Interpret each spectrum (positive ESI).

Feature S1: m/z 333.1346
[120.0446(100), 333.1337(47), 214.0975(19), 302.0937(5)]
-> Ion formula probably C19H17N4O2+. Estimated probability 0.51. It comes off at 7.6 min.
Assigned peaks: 120.0446 C7H6NO+; 214.0975 C12H12N3O+; 302.0937 C18H12N3O2+ (loss of CH5N); 333.1337 C19H17N4O2+ precursor

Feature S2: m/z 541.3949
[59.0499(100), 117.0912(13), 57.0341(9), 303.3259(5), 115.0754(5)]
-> [M+H]+ of C27H56O10, probably PPG (9), CC(O)COC(C)COC(C)COC(C)COC(C)COC(C)COC(C)COC(C)COC(C)CO. Likely class: Organooxygen compounds. Estimated probability 0.71. It comes off at 7.7 min.
Assigned peaks: 57.0341 C3H5O+; 59.0499 C3H7O+; 115.0754 C6H11O2+; 117.0912 C6H13O2+
Ranked candidates for C27H56O10 [M+H]+: PPG (9), CC(O)COC(C)COC(C)COC(C)COC(C)COC(C)COC(C)COC(C)COC(C)CO (0.71); something else (0.29)

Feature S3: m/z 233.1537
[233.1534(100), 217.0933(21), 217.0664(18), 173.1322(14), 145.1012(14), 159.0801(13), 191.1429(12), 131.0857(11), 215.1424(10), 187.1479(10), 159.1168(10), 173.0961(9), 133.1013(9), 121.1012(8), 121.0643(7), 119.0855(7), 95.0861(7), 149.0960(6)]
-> Ion formula C15H21O2+; adduct and structure open. Estimated probability 1.00. It comes off at 7.8 min.
Assigned peaks: 95.0861 C7H11+; 119.0855 C9H11+; 121.0643 C8H9O+; 121.1012 C9H13+; 131.0857 C10H11+; 133.1013 C10H13+; 145.1012 C11H13+ (loss of C4H8O2); 149.0960 C10H13O+ (loss of C5H8O); 159.0801 C11H11O+ (loss of C4H10O); 159.1168 C12H15+ (loss of C3H6O2); 173.0961 C12H13O+ (loss of C3H8O); 173.1322 C13H17+ (loss of C2H4O2); 187.1479 C14H19+ (loss of CH2O2); 191.1429 C13H19O+ (loss of C2H2O); 215.1424 C15H19O+ (loss of H2O); 233.1534 C15H21O2+ precursor
Ranked candidates for C15H20O2 [M+H]+: C=C1C(=O)OC2CC3(C)CCCC(=C)C3CC12 (0.16); something else (0.84)

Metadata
Source given for the study: environmental samples
Acquired on: Q Exactive HF
Preparation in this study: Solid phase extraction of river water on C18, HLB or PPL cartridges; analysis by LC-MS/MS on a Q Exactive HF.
Sample: material: river water dissolved organic matter; extract: C18 solid phase extraction
Dataset: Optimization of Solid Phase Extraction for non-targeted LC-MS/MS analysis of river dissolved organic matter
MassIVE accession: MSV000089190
